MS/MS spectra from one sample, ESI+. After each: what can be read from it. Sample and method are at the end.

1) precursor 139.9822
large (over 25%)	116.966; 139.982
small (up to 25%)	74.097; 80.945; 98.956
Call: Reads as inorganic or metal-containing ion. Estimated probability 0.80. Retention time: 122 s.

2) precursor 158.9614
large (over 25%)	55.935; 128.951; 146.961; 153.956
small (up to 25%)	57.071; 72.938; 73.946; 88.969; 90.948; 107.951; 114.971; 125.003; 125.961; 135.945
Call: Reads as inorganic or metal-containing ion. Estimated probability 0.80. Retention time: 122 s.

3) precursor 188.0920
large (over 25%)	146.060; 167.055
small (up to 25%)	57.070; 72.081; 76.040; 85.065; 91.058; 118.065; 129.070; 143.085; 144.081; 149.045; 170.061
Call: Reads as siloxane background ion. Estimated probability 0.95. Retention time: 123 s.

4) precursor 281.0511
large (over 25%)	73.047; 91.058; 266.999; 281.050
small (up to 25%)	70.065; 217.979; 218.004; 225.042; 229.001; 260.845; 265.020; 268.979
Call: Reads as siloxane background ion. Estimated probability 0.95. Retention time: 124 s.

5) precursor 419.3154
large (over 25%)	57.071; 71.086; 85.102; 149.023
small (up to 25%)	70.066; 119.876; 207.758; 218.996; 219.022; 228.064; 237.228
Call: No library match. Formula: undetermined. Small ions: 85.102 C6H13+, 71.086 C5H11+. Retention time: 125 s.

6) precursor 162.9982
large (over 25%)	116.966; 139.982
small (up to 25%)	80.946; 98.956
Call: Reads as inorganic or metal-containing ion. Estimated probability 0.80. Retention time: 126 s.

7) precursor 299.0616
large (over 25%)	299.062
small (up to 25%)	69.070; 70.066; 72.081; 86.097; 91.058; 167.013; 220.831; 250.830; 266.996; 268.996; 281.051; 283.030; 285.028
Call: Reads as metal adduct ion. Estimated probability 0.50. Retention time: 127 s.

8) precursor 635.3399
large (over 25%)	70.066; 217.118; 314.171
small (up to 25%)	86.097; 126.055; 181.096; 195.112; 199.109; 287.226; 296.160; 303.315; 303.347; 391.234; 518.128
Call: Tentative composition C30H47N6O9+. Estimated probability 0.89. Retention time: 127 s.
Fragment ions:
70.066 C4H8N+
86.097 C5H12N+
126.055 C6H8NO2+
217.118 C9H17N2O4+
314.171 C14H24N3O5+

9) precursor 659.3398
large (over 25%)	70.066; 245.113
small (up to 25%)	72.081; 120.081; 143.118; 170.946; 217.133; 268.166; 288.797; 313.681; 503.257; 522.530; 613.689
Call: [M+H]+ of C32H46N6O9; probably CC(NC(=O)C(N)C(C)C)C(=O)N1CCCC1C(=O)NC(Cc1ccccc1)C(=O)N1CCCC1C(=O)NC(CCC(=O)O)C(=O)O or a near isomer. Likely class: Carboxylic acids and derivatives. Estimated probability 0.73. Retention time: 127 s.
Fragment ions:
70.066 C4H8N+
72.081 C4H10N+
120.081 C8H10N+
143.118 C7H15N2O+
217.133 C13H17N2O+
245.113 C10H17N2O5+
Possible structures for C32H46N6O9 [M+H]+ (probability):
CC(NC(=O)C(N)C(C)C)C(=O)N1CCCC1C(=O)NC(Cc1ccccc1)C(=O)N1CCCC1C(=O)NC(CCC(=O)O)C(=O)O 73%
other 27%

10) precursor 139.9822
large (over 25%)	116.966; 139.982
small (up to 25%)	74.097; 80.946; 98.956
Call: Reads as inorganic or metal-containing ion. Estimated probability 0.80. Retention time: 127 s.

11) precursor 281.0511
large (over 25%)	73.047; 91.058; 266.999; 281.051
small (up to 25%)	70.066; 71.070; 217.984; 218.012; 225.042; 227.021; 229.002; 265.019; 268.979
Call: Reads as siloxane background ion. Estimated probability 0.95. Retention time: 129 s.

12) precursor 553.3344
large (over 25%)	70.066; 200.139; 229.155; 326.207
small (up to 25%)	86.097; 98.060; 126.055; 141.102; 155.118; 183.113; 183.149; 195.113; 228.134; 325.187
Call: [M+H]+ of C26H44N6O7; a weak lead is CCC(C)C(NC(=O)C(N)CC(N)=O)C(=O)N1CCCC1C(=O)N1CCCC1C(=O)NC(CC(C)C)C(=O)O or something close to it. Likely class: Polypeptides. A better scan would help confirm this. Estimated probability 0.52. Retention time: 130 s.
Fragment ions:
70.066 C4H8N+
86.097 C5H12N+
98.060 C5H8NO+
126.055 C6H8NO2+
155.118 C8H15N2O+
183.113 C9H15N2O2+
195.113 C10H15N2O2+
200.139 C9H18N3O2+
228.134 C10H18N3O3+
229.155 C11H21N2O3+
326.207 C16H28N3O4+
Possible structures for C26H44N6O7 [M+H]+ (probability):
CCC(C)C(NC(=O)C(N)CC(N)=O)C(=O)N1CCCC1C(=O)N1CCCC1C(=O)NC(CC(C)C)C(=O)O 30%
CCC(C)C(NC(=O)C1CCCN1C(=O)C1CCCN1C(=O)C(NC(=O)C(N)CC(N)=O)C(C)CC)C(=O)O (in silico) 9%
other 61%

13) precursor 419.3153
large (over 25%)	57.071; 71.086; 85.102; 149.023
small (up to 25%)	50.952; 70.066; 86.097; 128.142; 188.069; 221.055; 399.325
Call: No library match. Formula: undetermined. Small ions: 86.097 C5H12N+, 85.102 C6H13+, 71.086 C5H11+, 70.066 C4H8N+. Retention time: 130 s.

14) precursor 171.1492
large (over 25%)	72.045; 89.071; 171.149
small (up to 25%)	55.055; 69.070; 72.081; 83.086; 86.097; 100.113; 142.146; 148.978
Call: C9H19N2O+; most likely C9H18N2O as [M+H]+. No structure assigned. Estimated probability 0.90. Retention time: 132 s.
Fragment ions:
55.055 C4H7+
72.045 C3H6NO+ (loss of C6H13N)
72.081 C4H10N+ (loss of C5H9NO)
83.086 C6H11+ (loss of C3H8N2O)
89.071 C3H9N2O+ (loss of C6H10)
100.113 C6H14N+ (loss of C3H5NO)
171.149 precursor
Possible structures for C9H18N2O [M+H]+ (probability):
3-Cyclohexyl-1,1-dimethylurea, CN(C)C(=O)NC1CCCCC1 28%
other 72%

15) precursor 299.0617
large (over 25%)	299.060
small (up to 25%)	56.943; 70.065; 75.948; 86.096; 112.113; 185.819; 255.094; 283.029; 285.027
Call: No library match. Formula: undetermined. Small ions: 86.096 C5H12N+, 70.065 C4H8N+. Possible markers: 86.096 (leucine or isoleucine immonium), 70.065 (proline immonium). Retention time: 132 s.

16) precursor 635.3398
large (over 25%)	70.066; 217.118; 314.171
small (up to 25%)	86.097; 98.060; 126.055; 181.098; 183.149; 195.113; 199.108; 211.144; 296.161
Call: Tentative composition C30H47N6O9+. Estimated probability 0.89. Retention time: 133 s.
Fragment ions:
70.066 C4H8N+
86.097 C5H12N+
126.055 C6H8NO2+
183.149 C10H19N2O+
217.118 C9H17N2O4+
296.161 C14H22N3O4+
314.171 C14H24N3O5+

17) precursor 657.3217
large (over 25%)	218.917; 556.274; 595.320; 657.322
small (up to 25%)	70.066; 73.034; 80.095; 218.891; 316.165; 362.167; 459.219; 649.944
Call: C30H46N6NaO9+; most likely C30H46N6O9 as [M+Na]+. No structure assigned. A better scan would help confirm this. Estimated probability 0.82. Retention time: 133 s.
Fragment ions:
70.066 C4H8N+
362.167 C13H24N5O7+
556.274 C26H39N5NaO7+
595.320 C29H44N6NaO6+ (loss of CH2O3)
657.322 precursor

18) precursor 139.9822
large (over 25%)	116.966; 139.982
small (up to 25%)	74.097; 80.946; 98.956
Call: Reads as inorganic or metal-containing ion. Estimated probability 0.65. Retention time: 133 s.

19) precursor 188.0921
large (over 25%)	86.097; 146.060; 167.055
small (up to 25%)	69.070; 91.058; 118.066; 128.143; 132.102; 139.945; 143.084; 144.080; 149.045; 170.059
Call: Reads as siloxane background ion. Estimated probability 0.95. Retention time: 134 s.

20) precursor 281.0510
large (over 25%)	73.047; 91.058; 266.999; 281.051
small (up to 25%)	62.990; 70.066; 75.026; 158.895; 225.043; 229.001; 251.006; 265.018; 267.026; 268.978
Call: Reads as siloxane background ion. Estimated probability 0.95. Retention time: 134 s.

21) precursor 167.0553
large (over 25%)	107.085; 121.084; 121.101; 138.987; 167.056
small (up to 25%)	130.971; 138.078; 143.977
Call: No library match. Formula: undetermined. Retention time: 138 s.

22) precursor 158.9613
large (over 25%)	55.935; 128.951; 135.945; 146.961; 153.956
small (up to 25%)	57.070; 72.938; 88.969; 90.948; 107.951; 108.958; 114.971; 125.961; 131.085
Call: Reads as inorganic or metal-containing ion. Estimated probability 0.80. Retention time: 139 s.

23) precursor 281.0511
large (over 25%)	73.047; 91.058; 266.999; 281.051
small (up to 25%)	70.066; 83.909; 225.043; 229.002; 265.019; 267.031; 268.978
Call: Reads as siloxane background ion. Estimated probability 0.95. Retention time: 140 s.

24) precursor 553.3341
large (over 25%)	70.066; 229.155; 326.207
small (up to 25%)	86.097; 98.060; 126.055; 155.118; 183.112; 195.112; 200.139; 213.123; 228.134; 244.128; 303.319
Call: [M+H]+ of C26H44N6O7; a weak lead is CCC(C)C(NC(=O)C(N)CC(N)=O)C(=O)N1CCCC1C(=O)N1CCCC1C(=O)NC(CC(C)C)C(=O)O or something close to it. Likely class: Polypeptides. Estimated probability 0.53. Retention time: 140 s.
Fragment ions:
70.066 C4H8N+
86.097 C5H12N+
98.060 C5H8NO+
126.055 C6H8NO2+
155.118 C8H15N2O+
200.139 C9H18N3O2+
213.123 C10H17N2O3+
228.134 C10H18N3O3+
229.155 C11H21N2O3+
326.207 C16H28N3O4+
Possible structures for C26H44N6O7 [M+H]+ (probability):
CCC(C)C(NC(=O)C(N)CC(N)=O)C(=O)N1CCCC1C(=O)N1CCCC1C(=O)NC(CC(C)C)C(=O)O 30%
CCC(C)C(NC(=O)C1CCCN1C(=O)C1CCCN1C(=O)C(NC(=O)C(N)CC(N)=O)C(C)CC)C(=O)O (in silico) 10%
other 60%

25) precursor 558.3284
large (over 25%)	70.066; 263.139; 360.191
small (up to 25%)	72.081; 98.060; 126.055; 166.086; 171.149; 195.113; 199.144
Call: [M+H]+ of C29H43N5O6; probably CC(C)C(N)C(=O)NC(C(=O)N1CCCC1C(=O)N1CCCC1C(=O)NC(Cc1ccccc1)C(=O)O)C(C)C or a near isomer. Likely class: Polypeptides. Estimated probability 0.78. Retention time: 140 s.
Fragment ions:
70.066 C4H8N+
72.081 C4H10N+
98.060 C5H8NO+
126.055 C6H8NO2+
171.149 C9H19N2O+
195.113 C10H15N2O2+
263.139 C14H19N2O3+
360.191 C19H26N3O4+
Possible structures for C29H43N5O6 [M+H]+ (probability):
CC(C)C(N)C(=O)NC(C(=O)N1CCCC1C(=O)N1CCCC1C(=O)NC(Cc1ccccc1)C(=O)O)C(C)C 78%
other 22%

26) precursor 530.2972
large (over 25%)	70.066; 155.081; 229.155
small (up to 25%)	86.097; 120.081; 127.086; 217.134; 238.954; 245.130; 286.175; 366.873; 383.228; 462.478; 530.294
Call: [M+H]+ of C27H39N5O6; a weak lead is CCC(C)C(NC(=O)C1CCCN1C(=O)CNC(=O)C1CCCN1C(=O)C(N)Cc1ccccc1)C(=O)O or something close to it. Likely class: Polypeptides. Estimated probability 0.53. Retention time: 141 s.
Fragment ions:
70.066 C4H8N+
120.081 C8H10N+
127.086 C6H11N2O+
155.081 C7H11N2O2+
217.134 C13H17N2O+
229.155 C11H21N2O3+
530.294 precursor
Possible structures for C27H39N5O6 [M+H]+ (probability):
CCC(C)C(NC(=O)C1CCCN1C(=O)CNC(=O)C1CCCN1C(=O)C(N)Cc1ccccc1)C(=O)O 40%
CC(C)CC(NC(=O)C1CCCN1C(=O)CNC(=O)C1CCCN1C(=O)C(N)Cc1ccccc1)C(=O)O (in silico) 4%
other 56%

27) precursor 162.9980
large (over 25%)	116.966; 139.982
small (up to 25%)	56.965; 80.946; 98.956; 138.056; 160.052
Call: Reads as inorganic or metal-containing ion. Estimated probability 0.80. Retention time: 142 s.

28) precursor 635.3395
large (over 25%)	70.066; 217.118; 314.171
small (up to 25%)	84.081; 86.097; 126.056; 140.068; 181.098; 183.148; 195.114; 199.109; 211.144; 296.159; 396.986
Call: C30H47N6O9+; most likely C30H46N6O9 as [M+H]+. No structure assigned. Estimated probability 0.78. Retention time: 143 s.
Fragment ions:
70.066 C4H8N+
86.097 C5H12N+
126.056 C6H8NO2+
195.114 C10H15N2O2+
199.109 C9H15N2O3+
217.118 C9H17N2O4+
314.171 C14H24N3O5+
Possible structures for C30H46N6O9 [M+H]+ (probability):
CC(C)CC(NC(=O)C1CCCN1C(=O)C1CCC(=O)N1)C(=O)N1CCCC1C(=O)N1CCCC1C(=O)NC(C(=O)O)C(C)O (in silico) 12%
other 88%

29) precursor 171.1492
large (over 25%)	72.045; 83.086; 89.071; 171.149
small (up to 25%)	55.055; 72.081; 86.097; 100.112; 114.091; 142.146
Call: C9H19N2O+; most likely C9H18N2O as [M+H]+. No structure assigned. Estimated probability 0.89. Retention time: 143 s.
Fragment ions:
55.055 C4H7+
72.045 C3H6NO+ (loss of C6H13N)
72.081 C4H10N+ (loss of C5H9NO)
83.086 C6H11+ (loss of C3H8N2O)
89.071 C3H9N2O+ (loss of C6H10)
100.112 C6H14N+ (loss of C3H5NO)
171.149 precursor
Possible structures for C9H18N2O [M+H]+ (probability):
3-Cyclohexyl-1,1-dimethylurea, CN(C)C(=O)NC1CCCCC1 28%
other 72%

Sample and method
Organisms in the study include: Botrytis cinerea, Bacillus subtilis
Instrument: Q Exactive HF
Study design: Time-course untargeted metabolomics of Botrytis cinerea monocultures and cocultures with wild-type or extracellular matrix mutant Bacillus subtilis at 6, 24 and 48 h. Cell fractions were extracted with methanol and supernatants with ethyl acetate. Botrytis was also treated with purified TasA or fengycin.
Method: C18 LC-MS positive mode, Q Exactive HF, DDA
Study: Botrytis-Bacillus - Interaction
Repository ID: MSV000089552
